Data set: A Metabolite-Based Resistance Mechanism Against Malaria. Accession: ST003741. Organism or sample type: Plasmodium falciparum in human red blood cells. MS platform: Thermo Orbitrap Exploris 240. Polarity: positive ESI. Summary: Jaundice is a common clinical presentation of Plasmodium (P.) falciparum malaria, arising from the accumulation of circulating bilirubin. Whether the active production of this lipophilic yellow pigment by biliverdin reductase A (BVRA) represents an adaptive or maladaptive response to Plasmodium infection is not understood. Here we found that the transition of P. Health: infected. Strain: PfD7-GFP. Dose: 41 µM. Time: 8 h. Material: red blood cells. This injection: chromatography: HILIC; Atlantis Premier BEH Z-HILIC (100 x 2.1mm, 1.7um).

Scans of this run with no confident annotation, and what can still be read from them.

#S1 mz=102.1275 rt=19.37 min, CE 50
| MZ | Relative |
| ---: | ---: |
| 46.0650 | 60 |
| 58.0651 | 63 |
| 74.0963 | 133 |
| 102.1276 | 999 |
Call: [M+H]+ of C6H15N, probably Triethylamine, CCN(CC)CC. Confidence 0.71.
Chance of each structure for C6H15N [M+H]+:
Triethylamine, CCN(CC)CC 0.71
none of these 0.29
Peak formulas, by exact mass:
46.0650 C2H8N+ (C4H8 lost)
58.0651 C3H8N+ (C3H8 lost)
74.0963 C4H12N+ (C2H4 lost)
102.1276 C6H16N+ precursor

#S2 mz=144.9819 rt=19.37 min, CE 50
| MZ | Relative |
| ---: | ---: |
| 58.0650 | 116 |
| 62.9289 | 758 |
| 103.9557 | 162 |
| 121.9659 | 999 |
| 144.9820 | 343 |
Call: Likely inorganic or metal-containing ion. Confidence 0.80.

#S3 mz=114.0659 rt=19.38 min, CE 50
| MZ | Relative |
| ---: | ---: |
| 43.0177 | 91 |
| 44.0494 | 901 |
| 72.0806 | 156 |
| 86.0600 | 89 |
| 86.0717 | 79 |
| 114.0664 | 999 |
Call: [M+H]+ of C4H7N3O, probably Creatinine, CN1CC(=O)NC1=N. Likely class: Carboxylic acids and derivatives. Confidence 0.87.
Chance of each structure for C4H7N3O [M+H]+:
Creatinine, CN1CC(=O)NC1=N 0.87
none of these 0.13
Peak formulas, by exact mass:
43.0177 C2H3O+ (C2H5N3 lost)
44.0494 C2H6N+ (C2H2N2O lost)
86.0717 C3H8N3+ (CO lost)
114.0664 C4H8N3O+ precursor

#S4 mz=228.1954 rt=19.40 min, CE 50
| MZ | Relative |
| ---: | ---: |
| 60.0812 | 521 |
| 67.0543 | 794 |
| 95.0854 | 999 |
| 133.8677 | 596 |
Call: Ion C13H26NO2+, likely [M+H]+ of C13H25NO2; structure open. Confidence 0.72.
Peak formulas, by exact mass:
60.0812 C3H10N+
67.0543 C5H7+
95.0854 C7H11+

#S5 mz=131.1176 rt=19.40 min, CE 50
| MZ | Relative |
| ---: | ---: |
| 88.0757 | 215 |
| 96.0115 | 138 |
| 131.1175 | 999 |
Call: Ion C6H15N2O+, likely [M+H]+ of C6H14N2O; structure open. A better scan would help confirm this. Confidence 0.77.
Peak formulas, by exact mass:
88.0757 C4H10NO+ (C2H5N lost)
131.1175 C6H15N2O+ precursor

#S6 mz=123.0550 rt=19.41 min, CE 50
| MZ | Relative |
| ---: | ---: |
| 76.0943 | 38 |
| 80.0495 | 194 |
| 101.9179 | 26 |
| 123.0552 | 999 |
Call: Ion C6H7N2O+, likely [M+H]+ of C6H6N2O; structure open. Confidence 0.86.
Chance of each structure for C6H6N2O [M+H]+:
Nicotinamide, NC(=O)c1cccnc1 0.43
Isonicotinamide, NC(=O)c1ccncc1 0.11
4H-pyrrolo[1,2-e][1,2,5]oxadiazine, C1=NOc2cccn2C1 0.05
none of these 0.41
Peak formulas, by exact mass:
80.0495 C5H6N+ (HNCO lost)
123.0552 C6H7N2O+ precursor

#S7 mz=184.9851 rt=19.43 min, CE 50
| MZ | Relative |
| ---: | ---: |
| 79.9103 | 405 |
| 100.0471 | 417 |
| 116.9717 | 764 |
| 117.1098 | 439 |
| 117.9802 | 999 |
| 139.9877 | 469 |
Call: Likely inorganic or metal-containing ion. Confidence 0.65.

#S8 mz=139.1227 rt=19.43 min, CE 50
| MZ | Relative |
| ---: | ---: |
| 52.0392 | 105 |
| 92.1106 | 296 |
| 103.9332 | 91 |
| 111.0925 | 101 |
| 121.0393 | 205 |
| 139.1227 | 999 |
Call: The ion is C8H15N2+. A better scan would help confirm this.

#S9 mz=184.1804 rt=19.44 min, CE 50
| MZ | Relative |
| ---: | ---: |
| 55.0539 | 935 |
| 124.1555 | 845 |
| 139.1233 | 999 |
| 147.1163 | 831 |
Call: Ion C10H22N3+, likely [M+H]+ of C10H21N3; structure open. Confidence 0.75.
Chance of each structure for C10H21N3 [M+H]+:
N-amino-N'-ethylcycloheptanecarboximidamide, CCN=C(NN)C1CCCCCC1 0.07
2-[(1-methyl-5-propylpyrrolidin-2-ylidene)amino]ethanamine, CCCC1CCC(=NCCN)N1C 0.03
none of these 0.90
Peak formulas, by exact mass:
55.0539 C4H7+
139.1233 C8H15N2+ (C2H7N lost)

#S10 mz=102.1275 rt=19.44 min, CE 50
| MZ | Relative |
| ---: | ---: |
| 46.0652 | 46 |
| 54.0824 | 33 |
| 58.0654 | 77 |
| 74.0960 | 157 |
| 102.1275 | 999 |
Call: [M+H]+ of C6H15N, probably Triethylamine, CCN(CC)CC. Likely class: Organonitrogen compounds. Confidence 0.71.
Chance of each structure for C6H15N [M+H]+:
Triethylamine, CCN(CC)CC 0.71
none of these 0.29
Peak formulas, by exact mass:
46.0652 C2H8N+ (C4H8 lost)
58.0654 C3H8N+ (C3H8 lost)
74.0960 C4H12N+ (C2H4 lost)
102.1275 C6H16N+ precursor

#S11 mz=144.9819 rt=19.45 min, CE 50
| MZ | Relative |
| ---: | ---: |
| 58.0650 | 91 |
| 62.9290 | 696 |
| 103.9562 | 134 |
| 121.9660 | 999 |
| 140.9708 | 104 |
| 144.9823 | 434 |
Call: Likely inorganic or metal-containing ion. Confidence 0.65.

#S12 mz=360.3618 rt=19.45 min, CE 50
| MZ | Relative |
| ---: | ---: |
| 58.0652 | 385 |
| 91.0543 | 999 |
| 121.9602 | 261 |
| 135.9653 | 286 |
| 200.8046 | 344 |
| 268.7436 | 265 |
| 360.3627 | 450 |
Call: Tentatively Cetalkonium, CCCCCCCCCCCCCCCC[N+](C)(C)Cc1ccccc1 or a related isomer (C25H46N, [M]+). Likely class: Benzene and substituted derivatives. Confidence 0.61. The spectrum may be mixed.
Chance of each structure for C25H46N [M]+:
Cetalkonium, CCCCCCCCCCCCCCCC[N+](C)(C)Cc1ccccc1 0.61
none of these 0.39
Peak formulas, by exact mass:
58.0652 C3H8N+
91.0543 C7H7+
360.3627 C25H46N+ precursor

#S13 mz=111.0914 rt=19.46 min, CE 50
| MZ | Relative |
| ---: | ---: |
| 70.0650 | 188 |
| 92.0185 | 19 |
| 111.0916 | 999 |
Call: The ion is C6H11N2+. A better scan would help confirm this. Confidence 0.97.
Peak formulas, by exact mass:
70.0650 C4H8N+ (C2H3N lost)
111.0916 C6H11N2+ precursor

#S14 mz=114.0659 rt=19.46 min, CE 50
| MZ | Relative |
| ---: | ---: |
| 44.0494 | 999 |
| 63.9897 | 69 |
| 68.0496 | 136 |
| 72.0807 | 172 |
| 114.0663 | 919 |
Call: Ion C4H8N3O+, likely [M+H]+ of C4H7N3O; structure open. Confidence 0.83.
Chance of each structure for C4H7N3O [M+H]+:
Creatinine, CN1CC(=O)NC1=N 0.34
none of these 0.66
Peak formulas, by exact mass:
44.0494 C2H6N+ (C2H2N2O lost)
114.0663 C4H8N3O+ precursor

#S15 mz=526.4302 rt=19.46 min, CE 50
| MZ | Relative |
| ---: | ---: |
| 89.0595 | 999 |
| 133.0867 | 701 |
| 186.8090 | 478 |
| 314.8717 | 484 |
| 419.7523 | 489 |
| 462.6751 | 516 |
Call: Best ion formula, uncertain: C27H60NO8+. A better scan would help confirm this. Some main peaks are unassigned, so the spectrum may be mixed.

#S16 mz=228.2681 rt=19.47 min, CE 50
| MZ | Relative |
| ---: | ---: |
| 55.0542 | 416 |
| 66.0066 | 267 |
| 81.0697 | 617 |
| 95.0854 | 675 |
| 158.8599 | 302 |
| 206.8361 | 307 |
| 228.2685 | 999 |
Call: The ion is C15H34N+. The spectrum may be mixed.

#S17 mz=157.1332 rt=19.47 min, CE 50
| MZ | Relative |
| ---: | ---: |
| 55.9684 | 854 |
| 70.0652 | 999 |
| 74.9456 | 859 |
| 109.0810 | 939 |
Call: Ion C8H17N2O+, likely [M+H]+ of C8H16N2O; structure open. Some main peaks are unassigned, so the spectrum may be mixed.

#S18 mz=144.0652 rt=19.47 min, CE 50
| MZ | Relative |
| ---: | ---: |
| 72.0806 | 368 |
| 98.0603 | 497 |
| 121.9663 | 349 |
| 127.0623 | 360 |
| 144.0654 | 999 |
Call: Ion C6H10NO3+, likely [M+H]+ of C6H9NO3; structure open. Likely class: Carboxylic acids and derivatives. Confidence 0.79.
Peak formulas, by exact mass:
72.0806 C4H10N+ (C2O3 lost)
98.0603 C5H8NO+ (CH2O2 lost)
144.0654 C6H10NO3+ precursor

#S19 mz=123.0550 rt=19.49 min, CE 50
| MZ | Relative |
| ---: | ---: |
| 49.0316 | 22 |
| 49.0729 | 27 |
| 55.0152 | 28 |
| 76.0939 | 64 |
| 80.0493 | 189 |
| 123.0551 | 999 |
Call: Ion C6H7N2O+, likely [M+H]+ of C6H6N2O; structure open. Confidence 0.83.
Chance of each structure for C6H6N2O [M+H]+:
Nicotinamide, NC(=O)c1cccnc1 0.43
4H-pyrrolo[1,2-e][1,2,5]oxadiazine, C1=NOc2cccn2C1 0.08
Isonicotinamide, NC(=O)c1ccncc1 0.08
none of these 0.41
Peak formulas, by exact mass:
80.0493 C5H6N+ (HNCO lost)
123.0551 C6H7N2O+ precursor

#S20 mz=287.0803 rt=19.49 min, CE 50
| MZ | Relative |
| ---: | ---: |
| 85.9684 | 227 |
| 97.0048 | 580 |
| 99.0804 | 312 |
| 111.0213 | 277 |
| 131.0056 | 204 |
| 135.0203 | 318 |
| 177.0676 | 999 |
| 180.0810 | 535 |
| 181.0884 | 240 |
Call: Best ion formula, uncertain: C9H21O6P2+. Confidence 0.70.
Chance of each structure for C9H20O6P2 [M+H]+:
CCC1(COP(C)(=O)OC)COP(C)(=O)OC1 0.26
none of these 0.74
Peak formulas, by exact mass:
97.0048 CH6O3P+
99.0804 C6H11O+
111.0213 C2H8O3P+
135.0203 C4H8O3P+
177.0676 C7H14O3P+

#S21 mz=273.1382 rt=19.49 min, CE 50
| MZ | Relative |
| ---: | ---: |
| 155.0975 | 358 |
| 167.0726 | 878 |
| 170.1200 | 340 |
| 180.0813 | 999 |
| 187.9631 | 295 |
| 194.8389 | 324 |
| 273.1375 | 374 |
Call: The ion is C19H17N2+. A better scan would help confirm this. Confidence 0.97.
Chance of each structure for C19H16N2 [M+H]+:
9-(2-pyridin-2-ylethyl)carbazole, c1ccc(CCn2c3ccccc3c3ccccc32)nc1 0.07
9-(2-pyridin-4-ylethyl)carbazole, c1ccc2c(c1)c1ccccc1n2CCc1ccncc1 0.05
none of these 0.88
Peak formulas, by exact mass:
167.0726 C12H9N+•
180.0813 C13H10N+ (C6H7N lost)
273.1375 C19H17N2+ precursor

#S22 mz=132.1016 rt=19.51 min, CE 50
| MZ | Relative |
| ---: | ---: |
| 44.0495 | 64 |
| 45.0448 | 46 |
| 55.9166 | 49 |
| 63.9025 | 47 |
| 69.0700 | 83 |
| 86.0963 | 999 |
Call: Likely Leucine, CC(C)CC(N)C(=O)O or a close isomer (C6H13NO2, [M+H]+). Confidence 0.81.
Chance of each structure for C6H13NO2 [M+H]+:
Leucine, CC(C)CC(N)C(=O)O 0.81
none of these 0.19
Peak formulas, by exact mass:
44.0495 C2H6N+ (C4H8O2 lost)
69.0700 C5H9+ (CH5NO2 lost)
86.0963 C5H12N+ (CH2O2 lost)

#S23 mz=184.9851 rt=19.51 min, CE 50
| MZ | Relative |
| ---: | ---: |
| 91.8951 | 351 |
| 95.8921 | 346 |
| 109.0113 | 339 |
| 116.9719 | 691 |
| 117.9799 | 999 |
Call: Likely inorganic or metal-containing ion. Confidence 0.65.

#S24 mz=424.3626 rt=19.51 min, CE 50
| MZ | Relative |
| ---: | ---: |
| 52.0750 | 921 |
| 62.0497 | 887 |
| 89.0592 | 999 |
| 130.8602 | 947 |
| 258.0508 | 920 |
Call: Best ion formula, uncertain: C22H50NO6+. A better scan would help confirm this. Some main peaks are unassigned, so the spectrum may be mixed.

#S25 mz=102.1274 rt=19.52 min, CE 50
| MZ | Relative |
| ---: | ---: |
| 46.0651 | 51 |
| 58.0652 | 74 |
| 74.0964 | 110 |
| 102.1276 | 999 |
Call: [M+H]+ of C6H15N, probably Triethylamine, CCN(CC)CC. Likely class: Organonitrogen compounds. Confidence 0.71.
Chance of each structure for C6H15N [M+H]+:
Triethylamine, CCN(CC)CC 0.71
none of these 0.29
Peak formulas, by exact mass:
46.0651 C2H8N+ (C4H8 lost)
58.0652 C3H8N+ (C3H8 lost)
74.0964 C4H12N+ (C2H4 lost)
102.1276 C6H16N+ precursor

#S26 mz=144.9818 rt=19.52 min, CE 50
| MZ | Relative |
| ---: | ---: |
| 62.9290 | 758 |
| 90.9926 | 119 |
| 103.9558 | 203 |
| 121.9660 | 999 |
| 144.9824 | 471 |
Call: Likely inorganic or metal-containing ion. Confidence 0.65.

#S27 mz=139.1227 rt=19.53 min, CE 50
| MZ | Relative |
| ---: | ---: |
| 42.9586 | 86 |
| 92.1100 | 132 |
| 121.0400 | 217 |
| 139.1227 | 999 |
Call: Best ion formula, uncertain: C8H15N2+.

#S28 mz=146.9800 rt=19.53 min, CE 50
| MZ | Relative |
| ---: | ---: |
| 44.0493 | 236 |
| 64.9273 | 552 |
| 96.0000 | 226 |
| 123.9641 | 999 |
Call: Likely inorganic or metal-containing ion. Confidence 0.65.

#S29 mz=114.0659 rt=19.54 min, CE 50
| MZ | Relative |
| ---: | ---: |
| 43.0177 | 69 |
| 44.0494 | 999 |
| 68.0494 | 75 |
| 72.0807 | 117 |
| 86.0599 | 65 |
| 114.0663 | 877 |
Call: [M+H]+ of C4H7N3O, probably Creatinine, CN1CC(=O)NC1=N. Likely class: Carboxylic acids and derivatives. Confidence 0.86.
Chance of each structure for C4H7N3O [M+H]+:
Creatinine, CN1CC(=O)NC1=N 0.86
none of these 0.14
Peak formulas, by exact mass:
43.0177 C2H3O+ (C2H5N3 lost)
44.0494 C2H6N+ (C2H2N2O lost)
114.0663 C4H8N3O+ precursor
